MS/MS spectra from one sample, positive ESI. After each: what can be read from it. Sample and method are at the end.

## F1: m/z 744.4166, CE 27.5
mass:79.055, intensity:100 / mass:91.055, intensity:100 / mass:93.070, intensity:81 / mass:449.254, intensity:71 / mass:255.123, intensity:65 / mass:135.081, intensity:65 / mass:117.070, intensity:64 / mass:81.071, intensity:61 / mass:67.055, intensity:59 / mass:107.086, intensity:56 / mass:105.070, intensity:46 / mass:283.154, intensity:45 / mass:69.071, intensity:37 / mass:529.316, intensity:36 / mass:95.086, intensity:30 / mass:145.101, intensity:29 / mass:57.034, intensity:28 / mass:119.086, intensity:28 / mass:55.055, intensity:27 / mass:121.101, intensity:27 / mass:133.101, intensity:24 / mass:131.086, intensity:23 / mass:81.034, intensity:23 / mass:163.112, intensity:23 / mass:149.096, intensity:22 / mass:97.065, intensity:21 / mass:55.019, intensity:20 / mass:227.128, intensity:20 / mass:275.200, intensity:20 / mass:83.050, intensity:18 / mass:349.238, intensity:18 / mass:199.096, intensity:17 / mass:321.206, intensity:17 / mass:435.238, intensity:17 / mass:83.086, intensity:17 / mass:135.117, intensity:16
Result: Small ions: 163.112 C11H15O+, 149.096 C10H13O+, 145.101 C11H13+, 135.117 C10H15+, 135.081 C9H11O+, 133.101 C10H13+, 131.086 C10H11+, 121.101 C9H13+, 119.086 C9H11+, 117.070 C9H9+, 107.086 C8H11+, 105.070 C8H9+, 97.065 C6H9O+, 95.086 C7H11+, 93.070 C7H9+, 91.055 C7H7+, 83.050 C5H7O+, 81.071 C6H9+.

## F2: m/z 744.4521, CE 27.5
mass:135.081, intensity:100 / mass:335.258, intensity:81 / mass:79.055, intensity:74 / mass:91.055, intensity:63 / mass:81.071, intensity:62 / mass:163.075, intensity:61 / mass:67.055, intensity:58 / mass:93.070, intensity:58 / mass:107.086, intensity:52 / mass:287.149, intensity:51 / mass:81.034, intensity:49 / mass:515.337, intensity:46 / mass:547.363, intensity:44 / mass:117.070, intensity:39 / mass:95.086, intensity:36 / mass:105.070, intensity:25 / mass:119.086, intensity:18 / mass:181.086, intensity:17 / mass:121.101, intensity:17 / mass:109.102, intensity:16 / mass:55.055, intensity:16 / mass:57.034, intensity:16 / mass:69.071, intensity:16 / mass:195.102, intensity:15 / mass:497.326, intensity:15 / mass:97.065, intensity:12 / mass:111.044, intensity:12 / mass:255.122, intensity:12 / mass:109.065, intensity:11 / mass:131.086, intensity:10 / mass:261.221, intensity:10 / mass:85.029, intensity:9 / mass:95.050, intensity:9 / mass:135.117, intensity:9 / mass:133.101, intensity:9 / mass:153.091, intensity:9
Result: Ion C38H66NO13+, likely [M+NH4]+ of C38H62O13; structure open.
Peak formulas, by exact mass: m/z 55.055 C4H7+; m/z 57.034 C3H5O+; m/z 67.055 C5H7+; m/z 69.071 C5H9+; m/z 79.055 C6H7+; m/z 81.034 C5H5O+; m/z 81.071 C6H9+; m/z 85.029 C4H5O2+; m/z 91.055 C7H7+; m/z 93.070 C7H9+; m/z 95.050 C6H7O+; m/z 95.086 C7H11+; m/z 97.065 C6H9O+; m/z 105.070 C8H9+; m/z 107.086 C8H11+; m/z 109.065 C7H9O+; m/z 109.102 C8H13+; m/z 111.044 C6H7O2+; m/z 117.070 C9H9+; m/z 119.086 C9H11+; m/z 121.101 C9H13+; m/z 131.086 C10H11+; m/z 133.101 C10H13+; m/z 135.081 C9H11O+; m/z 135.117 C10H15+; m/z 153.091 C9H13O2+; m/z 163.075 C10H11O2+; m/z 181.086 C10H13O3+; m/z 195.102 C11H15O3+; m/z 255.122 C13H19O5+; m/z 261.221 C18H29O+; m/z 287.149 C14H23O6+; m/z 335.258 C21H35O3+; m/z 547.363 C32H51O7+

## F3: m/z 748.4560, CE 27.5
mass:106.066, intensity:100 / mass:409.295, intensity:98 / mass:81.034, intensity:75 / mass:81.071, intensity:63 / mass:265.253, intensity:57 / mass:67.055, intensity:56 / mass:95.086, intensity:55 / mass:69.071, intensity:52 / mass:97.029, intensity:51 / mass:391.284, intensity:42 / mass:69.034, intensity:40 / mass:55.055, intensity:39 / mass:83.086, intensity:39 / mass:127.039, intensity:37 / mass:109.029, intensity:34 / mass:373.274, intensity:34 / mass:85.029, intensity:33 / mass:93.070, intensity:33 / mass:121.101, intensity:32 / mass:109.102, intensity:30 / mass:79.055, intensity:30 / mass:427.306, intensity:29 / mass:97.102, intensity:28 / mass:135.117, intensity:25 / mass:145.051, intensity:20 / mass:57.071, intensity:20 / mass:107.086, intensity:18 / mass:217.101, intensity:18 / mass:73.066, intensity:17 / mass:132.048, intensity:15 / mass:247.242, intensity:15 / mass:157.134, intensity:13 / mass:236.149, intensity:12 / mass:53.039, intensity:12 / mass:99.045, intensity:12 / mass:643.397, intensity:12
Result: Ranked ion formulas (unconfirmed): C41H67NO9P+ (80% of fragment height). Small ions: 157.134 C8H17N2O+, 145.051 C7H5N4+, 135.117 C10H15+, 127.039 C6H7O3+, 121.101 C9H13+, 109.102 C8H13+, 109.029 C6H5O2+, 107.086 C8H11+, 106.066 C7H8N+, 99.045 C5H7O2+, 97.102 C7H13+, 97.029 C5H5O2+, 95.086 C7H11+, 93.070 C7H9+, 85.029 C4H5O2+, 83.086 C6H11+, 81.071 C6H9+, 81.034 C5H5O+, 79.055 C6H7+.

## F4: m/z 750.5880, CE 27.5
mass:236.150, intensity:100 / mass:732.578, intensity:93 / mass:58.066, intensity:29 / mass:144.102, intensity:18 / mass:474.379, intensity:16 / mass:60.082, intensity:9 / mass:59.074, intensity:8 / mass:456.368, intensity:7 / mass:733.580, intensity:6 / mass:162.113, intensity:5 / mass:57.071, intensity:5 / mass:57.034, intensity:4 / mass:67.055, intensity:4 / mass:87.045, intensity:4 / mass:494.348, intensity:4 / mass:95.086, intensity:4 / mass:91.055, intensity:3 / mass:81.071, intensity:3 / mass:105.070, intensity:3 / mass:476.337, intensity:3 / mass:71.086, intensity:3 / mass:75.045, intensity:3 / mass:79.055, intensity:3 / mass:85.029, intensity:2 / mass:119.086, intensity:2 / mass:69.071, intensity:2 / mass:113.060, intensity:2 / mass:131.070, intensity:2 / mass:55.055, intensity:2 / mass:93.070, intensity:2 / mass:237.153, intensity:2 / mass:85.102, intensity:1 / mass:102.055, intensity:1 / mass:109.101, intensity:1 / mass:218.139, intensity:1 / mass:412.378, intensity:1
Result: Best ion formula, uncertain: C44H80NO8+.
Peak formulas, by exact mass: m/z 57.034 C3H5O+; m/z 57.071 C4H9+; m/z 58.066 C3H8N+; m/z 60.082 C3H10N+; m/z 67.055 C5H7+; m/z 87.045 C4H7O2+; m/z 144.102 C7H14NO2+; m/z 162.113 C7H16NO3+; m/z 236.150 C10H22NO5+; m/z 456.368 C26H50NO5+; m/z 474.379 C26H52NO6+; m/z 732.578 C44H78NO7+ (loss of H2O)

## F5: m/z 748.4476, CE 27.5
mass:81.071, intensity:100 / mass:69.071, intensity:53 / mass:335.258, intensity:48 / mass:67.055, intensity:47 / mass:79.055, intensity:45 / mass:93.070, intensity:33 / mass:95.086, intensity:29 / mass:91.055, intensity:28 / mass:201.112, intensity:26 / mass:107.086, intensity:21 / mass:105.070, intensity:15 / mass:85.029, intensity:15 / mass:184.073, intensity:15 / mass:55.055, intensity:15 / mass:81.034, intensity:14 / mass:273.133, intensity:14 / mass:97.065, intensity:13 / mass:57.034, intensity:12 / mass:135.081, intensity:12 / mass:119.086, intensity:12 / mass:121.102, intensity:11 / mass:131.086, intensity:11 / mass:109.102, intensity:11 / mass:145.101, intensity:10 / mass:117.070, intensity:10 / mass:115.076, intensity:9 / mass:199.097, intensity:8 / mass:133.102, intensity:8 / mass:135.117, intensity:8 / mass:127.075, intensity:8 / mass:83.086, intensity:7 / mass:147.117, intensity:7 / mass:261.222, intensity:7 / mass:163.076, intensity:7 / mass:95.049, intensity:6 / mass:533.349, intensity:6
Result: Small ions: 147.117 C11H15+, 145.101 C11H13+, 135.117 C10H15+, 135.081 C9H11O+, 133.102 C10H13+, 131.086 C10H11+, 127.075 C7H11O2+, 121.102 C9H13+, 119.086 C9H11+, 117.070 C9H9+, 115.076 C6H11O2+, 109.102 C8H13+, 107.086 C8H11+, 105.070 C8H9+, 97.065 C6H9O+, 95.086 C7H11+, 95.049 C6H7O+, 93.070 C7H9+, 91.055 C7H7+, 81.071 C6H9+.

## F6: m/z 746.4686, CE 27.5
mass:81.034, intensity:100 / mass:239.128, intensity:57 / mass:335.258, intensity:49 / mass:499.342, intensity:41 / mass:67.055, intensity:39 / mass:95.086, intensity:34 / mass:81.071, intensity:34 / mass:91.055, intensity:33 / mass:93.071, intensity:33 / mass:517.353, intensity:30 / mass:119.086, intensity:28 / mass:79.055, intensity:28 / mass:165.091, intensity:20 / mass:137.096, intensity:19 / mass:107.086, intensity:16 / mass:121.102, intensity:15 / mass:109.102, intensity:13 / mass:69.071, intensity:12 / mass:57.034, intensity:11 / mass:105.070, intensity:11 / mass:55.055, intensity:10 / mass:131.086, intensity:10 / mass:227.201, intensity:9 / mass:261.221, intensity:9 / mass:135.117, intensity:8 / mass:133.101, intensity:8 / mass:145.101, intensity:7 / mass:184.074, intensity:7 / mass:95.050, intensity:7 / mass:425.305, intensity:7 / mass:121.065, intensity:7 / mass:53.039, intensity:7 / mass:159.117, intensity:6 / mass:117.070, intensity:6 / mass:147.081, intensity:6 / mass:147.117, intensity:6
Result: Small ions: 159.117 C12H15+, 147.117 C11H15+, 145.101 C11H13+, 137.096 C9H13O+, 135.117 C10H15+, 133.101 C10H13+, 131.086 C10H11+, 121.102 C9H13+, 121.065 C8H9O+, 119.086 C9H11+, 117.070 C9H9+, 109.102 C8H13+, 107.086 C8H11+, 105.070 C8H9+, 95.086 C7H11+, 95.050 C6H7O+, 93.071 C7H9+, 91.055 C7H7+.

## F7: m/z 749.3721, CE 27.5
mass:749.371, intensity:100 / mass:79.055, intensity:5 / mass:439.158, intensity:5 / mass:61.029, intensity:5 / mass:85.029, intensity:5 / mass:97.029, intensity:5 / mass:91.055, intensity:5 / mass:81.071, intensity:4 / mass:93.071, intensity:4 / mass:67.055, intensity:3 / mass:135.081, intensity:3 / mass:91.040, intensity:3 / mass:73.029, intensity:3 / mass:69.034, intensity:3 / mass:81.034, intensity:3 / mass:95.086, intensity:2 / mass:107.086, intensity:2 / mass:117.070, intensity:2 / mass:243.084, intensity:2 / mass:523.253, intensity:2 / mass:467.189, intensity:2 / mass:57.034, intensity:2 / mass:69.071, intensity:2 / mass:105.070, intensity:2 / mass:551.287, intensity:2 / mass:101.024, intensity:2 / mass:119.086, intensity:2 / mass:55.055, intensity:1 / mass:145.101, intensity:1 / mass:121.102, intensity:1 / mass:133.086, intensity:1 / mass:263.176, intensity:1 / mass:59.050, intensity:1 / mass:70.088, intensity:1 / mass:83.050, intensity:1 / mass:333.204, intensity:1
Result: Small ions: 145.101 C11H13+, 135.081 C9H11O+, 133.086 C6H13O3+, 121.102 C9H13+, 119.086 C9H11+, 117.070 C9H9+, 107.086 C8H11+, 105.070 C8H9+, 101.024 C4H5O3+, 97.029 C5H5O2+, 95.086 C7H11+, 93.071 C7H9+, 91.055 C7H7+, 91.040 C3H7O3+, 85.029 C4H5O2+.

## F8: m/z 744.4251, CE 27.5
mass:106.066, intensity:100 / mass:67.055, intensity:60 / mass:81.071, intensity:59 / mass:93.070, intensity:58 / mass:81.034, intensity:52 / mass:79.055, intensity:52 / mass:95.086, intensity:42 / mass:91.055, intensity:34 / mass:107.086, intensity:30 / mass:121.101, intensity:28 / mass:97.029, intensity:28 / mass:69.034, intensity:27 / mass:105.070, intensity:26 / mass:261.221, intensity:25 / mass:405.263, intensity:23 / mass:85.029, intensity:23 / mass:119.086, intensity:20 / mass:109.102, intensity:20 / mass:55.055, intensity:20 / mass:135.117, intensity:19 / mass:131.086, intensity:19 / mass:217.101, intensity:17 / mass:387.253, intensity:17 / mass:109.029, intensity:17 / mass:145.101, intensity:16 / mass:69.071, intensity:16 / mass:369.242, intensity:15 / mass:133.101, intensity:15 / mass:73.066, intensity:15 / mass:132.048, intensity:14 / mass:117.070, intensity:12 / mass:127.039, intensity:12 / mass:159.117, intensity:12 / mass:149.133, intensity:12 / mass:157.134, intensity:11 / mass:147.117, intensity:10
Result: Small ions: 159.117 C12H15+, 157.134 C8H17N2O+, 149.133 C11H17+, 147.117 C11H15+, 145.101 C11H13+, 135.117 C10H15+, 133.101 C10H13+, 131.086 C10H11+, 127.039 C6H7O3+, 121.101 C9H13+, 119.086 C9H11+, 117.070 C9H9+, 109.102 C8H13+, 109.029 C6H5O2+, 107.086 C8H11+, 106.066 C7H8N+, 105.070 C8H9+, 97.029 C5H5O2+, 95.086 C7H11+, 93.070 C7H9+, 91.055 C7H7+, 85.029 C4H5O2+, 81.071 C6H9+.

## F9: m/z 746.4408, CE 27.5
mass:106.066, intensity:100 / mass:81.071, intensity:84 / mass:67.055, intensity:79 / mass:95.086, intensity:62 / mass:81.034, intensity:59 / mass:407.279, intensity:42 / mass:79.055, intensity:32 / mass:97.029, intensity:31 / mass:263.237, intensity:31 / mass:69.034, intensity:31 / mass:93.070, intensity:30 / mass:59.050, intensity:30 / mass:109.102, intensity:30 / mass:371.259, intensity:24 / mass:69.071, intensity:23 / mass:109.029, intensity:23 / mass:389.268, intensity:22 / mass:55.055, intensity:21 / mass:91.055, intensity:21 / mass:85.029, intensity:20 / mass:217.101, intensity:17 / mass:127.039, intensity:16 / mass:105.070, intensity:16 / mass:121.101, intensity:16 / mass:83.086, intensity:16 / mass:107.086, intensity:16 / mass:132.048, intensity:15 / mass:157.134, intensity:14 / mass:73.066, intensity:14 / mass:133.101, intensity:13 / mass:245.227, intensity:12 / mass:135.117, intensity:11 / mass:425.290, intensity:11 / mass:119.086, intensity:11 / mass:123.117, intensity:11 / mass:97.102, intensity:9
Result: Small ions: 157.134 C8H17N2O+, 135.117 C10H15+, 133.101 C10H13+, 127.039 C6H7O3+, 123.117 C9H15+, 121.101 C9H13+, 119.086 C9H11+, 109.102 C8H13+, 109.029 C6H5O2+, 107.086 C8H11+, 106.066 C7H8N+, 105.070 C8H9+, 97.102 C7H13+, 97.029 C5H5O2+, 95.086 C7H11+, 93.070 C7H9+, 91.055 C7H7+, 85.029 C4H5O2+.

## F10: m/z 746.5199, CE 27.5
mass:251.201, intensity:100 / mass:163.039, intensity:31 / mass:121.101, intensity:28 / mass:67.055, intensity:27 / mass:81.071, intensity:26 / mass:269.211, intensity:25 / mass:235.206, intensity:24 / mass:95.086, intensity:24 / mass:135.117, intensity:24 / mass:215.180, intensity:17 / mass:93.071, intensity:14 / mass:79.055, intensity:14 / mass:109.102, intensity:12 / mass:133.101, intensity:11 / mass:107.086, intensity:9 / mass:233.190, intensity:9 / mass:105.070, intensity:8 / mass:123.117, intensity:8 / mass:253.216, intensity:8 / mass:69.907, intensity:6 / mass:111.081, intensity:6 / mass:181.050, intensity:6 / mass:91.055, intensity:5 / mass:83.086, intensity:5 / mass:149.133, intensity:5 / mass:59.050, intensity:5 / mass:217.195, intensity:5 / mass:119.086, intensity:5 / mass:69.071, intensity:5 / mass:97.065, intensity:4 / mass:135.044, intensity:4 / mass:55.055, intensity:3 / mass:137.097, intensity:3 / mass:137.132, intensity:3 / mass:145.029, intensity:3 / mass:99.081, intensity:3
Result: Ranked ion formulas (unconfirmed): C43H72NO9+ (85% of fragment height). Top candidate: [M+H]+ of C43H71NO9. If C43H72NO9+: peaks explained: 269.211 C16H29O3+, 253.216 C16H29O2+, 251.201 C16H27O2+, 235.206 C16H27O+, 233.190 C16H25O+, 217.195 C16H25+, 215.180 C16H23+, 181.050 C9H9O4+, 163.039 C9H7O3+, 149.133 C11H17+, 135.117 C10H15+, 133.101 C10H13+, 123.117 C9H15+, 121.101 C9H13+, 119.086 C9H11+, 111.081 C7H11O+, 109.102 C8H13+, 107.086 C8H11+, 105.070 C8H9+, 97.065 C6H9O+, 95.086 C7H11+, 93.071 C7H9+, 91.055 C7H7+, 83.086 C6H11+, 81.071 C6H9+, 79.055 C6H7+, 69.071 C5H9+, 67.055 C5H7+, 59.050 C3H7O+.

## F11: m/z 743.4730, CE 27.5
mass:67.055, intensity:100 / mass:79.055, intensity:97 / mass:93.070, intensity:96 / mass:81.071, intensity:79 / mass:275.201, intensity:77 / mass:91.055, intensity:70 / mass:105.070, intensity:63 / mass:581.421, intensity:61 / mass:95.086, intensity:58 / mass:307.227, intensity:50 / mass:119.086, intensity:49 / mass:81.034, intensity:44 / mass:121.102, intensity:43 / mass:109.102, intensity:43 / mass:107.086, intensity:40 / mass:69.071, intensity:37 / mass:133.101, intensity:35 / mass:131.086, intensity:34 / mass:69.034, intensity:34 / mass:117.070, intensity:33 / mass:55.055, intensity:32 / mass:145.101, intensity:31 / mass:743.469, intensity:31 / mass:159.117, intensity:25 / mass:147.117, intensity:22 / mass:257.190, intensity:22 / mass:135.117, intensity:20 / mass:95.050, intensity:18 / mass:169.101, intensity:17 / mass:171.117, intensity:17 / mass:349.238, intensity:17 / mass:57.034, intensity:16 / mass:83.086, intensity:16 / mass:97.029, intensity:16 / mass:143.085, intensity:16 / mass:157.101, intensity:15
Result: Losses from the precursor: C6H10O5 to 581.421. Small ions: 171.117 C13H15+, 169.101 C13H13+, 159.117 C12H15+, 157.101 C12H13+, 147.117 C11H15+, 145.101 C11H13+, 143.085 C11H11+, 135.117 C10H15+, 133.101 C10H13+, 131.086 C10H11+, 121.102 C9H13+, 119.086 C9H11+, 117.070 C9H9+, 109.102 C8H13+, 107.086 C8H11+, 105.070 C8H9+, 97.029 C5H5O2+, 95.086 C7H11+, 93.070 C7H9+, 91.055 C7H7+.

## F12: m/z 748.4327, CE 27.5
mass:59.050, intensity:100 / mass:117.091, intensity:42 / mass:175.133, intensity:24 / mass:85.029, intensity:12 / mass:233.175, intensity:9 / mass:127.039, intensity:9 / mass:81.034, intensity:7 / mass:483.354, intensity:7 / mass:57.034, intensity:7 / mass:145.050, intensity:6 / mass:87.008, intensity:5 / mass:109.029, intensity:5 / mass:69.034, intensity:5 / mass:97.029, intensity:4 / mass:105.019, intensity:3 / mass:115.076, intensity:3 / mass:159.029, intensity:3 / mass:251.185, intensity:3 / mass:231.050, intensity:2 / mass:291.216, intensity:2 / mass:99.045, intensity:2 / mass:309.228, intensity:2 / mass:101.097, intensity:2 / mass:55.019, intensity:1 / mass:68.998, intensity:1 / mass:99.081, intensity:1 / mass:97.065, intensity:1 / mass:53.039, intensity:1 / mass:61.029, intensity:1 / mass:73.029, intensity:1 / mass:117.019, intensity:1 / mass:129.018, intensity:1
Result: Small ions: 145.050 C6H9O4+, 127.039 C6H7O3+, 117.091 C6H13O2+, 109.029 C6H5O2+, 85.029 C4H5O2+.

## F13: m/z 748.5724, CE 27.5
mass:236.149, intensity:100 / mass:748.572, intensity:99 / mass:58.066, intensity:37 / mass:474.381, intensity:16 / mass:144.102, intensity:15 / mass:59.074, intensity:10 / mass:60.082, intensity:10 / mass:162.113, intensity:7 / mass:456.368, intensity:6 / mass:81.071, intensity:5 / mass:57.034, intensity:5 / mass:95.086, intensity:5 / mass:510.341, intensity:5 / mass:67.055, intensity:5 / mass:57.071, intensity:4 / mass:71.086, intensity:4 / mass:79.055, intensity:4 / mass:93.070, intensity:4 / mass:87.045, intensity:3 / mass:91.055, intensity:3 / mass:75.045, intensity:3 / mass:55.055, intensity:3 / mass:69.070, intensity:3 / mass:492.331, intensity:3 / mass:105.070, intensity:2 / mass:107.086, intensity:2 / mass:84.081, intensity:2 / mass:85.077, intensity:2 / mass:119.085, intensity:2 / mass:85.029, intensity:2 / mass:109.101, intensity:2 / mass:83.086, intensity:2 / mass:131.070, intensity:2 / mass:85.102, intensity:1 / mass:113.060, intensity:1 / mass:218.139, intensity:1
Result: Small ions: 162.113 C7H16NO3+, 144.102 C7H14NO2+, 81.071 C6H9+.

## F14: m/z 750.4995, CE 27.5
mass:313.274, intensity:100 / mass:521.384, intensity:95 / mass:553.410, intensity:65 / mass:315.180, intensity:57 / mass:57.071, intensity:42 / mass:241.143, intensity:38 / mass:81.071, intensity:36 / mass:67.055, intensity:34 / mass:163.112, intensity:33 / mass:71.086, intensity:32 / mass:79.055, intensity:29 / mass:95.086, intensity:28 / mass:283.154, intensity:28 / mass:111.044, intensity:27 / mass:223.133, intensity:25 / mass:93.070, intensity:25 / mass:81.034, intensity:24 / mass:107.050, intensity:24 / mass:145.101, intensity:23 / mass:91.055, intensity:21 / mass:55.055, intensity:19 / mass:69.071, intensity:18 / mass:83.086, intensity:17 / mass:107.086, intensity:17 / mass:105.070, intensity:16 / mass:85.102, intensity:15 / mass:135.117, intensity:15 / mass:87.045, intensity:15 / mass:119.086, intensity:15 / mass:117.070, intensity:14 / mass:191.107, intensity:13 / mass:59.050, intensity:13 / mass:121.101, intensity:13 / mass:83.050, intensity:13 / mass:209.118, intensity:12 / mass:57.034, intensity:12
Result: Small ions: 163.112 C11H15O+, 145.101 C11H13+, 135.117 C10H15+, 121.101 C9H13+, 119.086 C9H11+, 117.070 C9H9+, 111.044 C6H7O2+, 107.086 C8H11+, 107.050 C7H7O+, 105.070 C8H9+, 95.086 C7H11+, 93.070 C7H9+, 91.055 C7H7+, 87.045 C4H7O2+, 85.102 C6H13+, 83.050 C5H7O+, 81.034 C5H5O+.

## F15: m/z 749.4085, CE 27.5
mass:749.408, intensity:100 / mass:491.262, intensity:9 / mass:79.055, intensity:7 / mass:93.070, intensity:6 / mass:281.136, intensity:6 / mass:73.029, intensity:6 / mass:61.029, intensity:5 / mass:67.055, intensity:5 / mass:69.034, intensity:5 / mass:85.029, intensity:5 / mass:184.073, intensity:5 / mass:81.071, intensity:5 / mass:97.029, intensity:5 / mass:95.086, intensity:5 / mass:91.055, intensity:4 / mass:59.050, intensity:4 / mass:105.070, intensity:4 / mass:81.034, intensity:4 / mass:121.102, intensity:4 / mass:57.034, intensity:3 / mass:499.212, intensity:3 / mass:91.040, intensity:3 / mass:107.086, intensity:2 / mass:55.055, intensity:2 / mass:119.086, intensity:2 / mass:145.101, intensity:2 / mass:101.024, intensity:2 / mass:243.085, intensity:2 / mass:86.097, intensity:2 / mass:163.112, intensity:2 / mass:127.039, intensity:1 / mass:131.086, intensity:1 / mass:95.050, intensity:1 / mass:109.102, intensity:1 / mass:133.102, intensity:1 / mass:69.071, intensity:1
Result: Small ions: 163.112 C11H15O+, 145.101 C11H13+, 133.102 C10H13+, 131.086 C10H11+, 127.039 C6H7O3+, 121.102 C9H13+, 119.086 C9H11+, 109.102 C8H13+, 107.086 C8H11+, 105.070 C8H9+, 97.029 C5H5O2+, 95.086 C7H11+, 93.070 C7H9+, 91.055 C7H7+, 81.071 C6H9+.

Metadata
Study organism: Adiantum capillus-veneris
Instrument: Q Exactive
Dataset: Reference metabolome of Adiantum capillus-veneris, several tissues, redundant spectra removed
